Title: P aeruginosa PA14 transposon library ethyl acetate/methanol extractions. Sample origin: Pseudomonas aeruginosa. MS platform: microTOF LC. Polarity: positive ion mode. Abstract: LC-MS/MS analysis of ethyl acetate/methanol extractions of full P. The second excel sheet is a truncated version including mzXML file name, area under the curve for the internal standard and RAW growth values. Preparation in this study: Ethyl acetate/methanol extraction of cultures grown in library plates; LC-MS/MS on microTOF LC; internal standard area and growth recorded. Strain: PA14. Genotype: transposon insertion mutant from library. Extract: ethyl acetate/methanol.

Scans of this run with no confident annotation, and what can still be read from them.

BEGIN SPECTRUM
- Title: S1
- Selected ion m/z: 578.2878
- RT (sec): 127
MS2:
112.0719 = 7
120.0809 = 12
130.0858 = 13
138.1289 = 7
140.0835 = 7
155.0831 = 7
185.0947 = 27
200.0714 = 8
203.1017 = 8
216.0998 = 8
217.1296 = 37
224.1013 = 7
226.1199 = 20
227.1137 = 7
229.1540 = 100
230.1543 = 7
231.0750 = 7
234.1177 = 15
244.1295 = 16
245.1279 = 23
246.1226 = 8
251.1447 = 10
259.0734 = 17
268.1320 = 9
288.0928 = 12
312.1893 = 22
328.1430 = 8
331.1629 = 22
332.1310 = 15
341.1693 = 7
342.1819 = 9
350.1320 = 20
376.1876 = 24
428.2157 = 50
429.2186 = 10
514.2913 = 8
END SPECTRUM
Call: C24H44N5O9S+; most likely C24H43N5O9S as [M+H]+. No structure assigned. This scan alone may not settle the call. Estimated probability 0.77.
Fragment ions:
  120.0809 = C8H10N+
  130.0858 = C6H12NO2+
  138.1289 = C9H16N+
  155.0831 = C7H11N2O2+
  203.1017 = C8H15N2O4+
  217.1296 = C8H17N4O3+
  229.1540 = C11H21N2O3+
  230.1543 = C15H20NO+
  244.1295 = C10H18N3O4+
  245.1279 = C14H17N2O2+

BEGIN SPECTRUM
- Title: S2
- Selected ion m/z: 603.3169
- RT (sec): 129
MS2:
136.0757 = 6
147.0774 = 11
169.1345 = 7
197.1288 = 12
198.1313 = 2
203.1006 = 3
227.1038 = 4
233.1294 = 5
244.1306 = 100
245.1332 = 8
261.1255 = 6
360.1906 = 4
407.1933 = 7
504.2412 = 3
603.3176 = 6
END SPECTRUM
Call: Likely CC(C)C(N)C(=O)N1CCCC1C(=O)NC(Cc1ccc(O)cc1)C(=O)N1CCCC1C(=O)NC(CCC(N)=O)C(=O)O or a close isomer (C29H42N6O8, [M+H]+). Likely class: Polypeptides. Estimated probability 0.78.
Fragment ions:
  136.0757 = C8H10NO+
  147.0774 = C5H11N2O3+
  169.1345 = C9H17N2O+
  197.1288 = C10H17N2O2+
  233.1294 = C13H17N2O2+
  603.3176 = C29H43N6O8+ (precursor)
Ranked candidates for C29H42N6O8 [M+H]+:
  CC(C)C(N)C(=O)N1CCCC1C(=O)NC(Cc1ccc(O)cc1)C(=O)N1CCCC1C(=O)NC(CCC(N)=O)C(=O)O: 0.78
  other: 0.22

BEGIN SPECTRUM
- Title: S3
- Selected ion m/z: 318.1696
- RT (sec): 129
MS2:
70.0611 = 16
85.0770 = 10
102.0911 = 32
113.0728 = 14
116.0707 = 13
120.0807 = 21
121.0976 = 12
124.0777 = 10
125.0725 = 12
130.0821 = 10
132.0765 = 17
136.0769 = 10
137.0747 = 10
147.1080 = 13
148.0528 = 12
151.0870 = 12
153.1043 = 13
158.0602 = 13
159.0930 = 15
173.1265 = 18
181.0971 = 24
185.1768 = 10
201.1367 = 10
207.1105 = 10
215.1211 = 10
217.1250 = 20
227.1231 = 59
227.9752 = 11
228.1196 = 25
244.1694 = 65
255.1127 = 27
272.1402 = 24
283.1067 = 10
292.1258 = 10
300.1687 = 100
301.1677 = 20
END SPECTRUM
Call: Best ion formula, uncertain: C18H24NO4+. This scan alone may not settle the call. Some main peaks are unassigned, so the spectrum may be mixed.
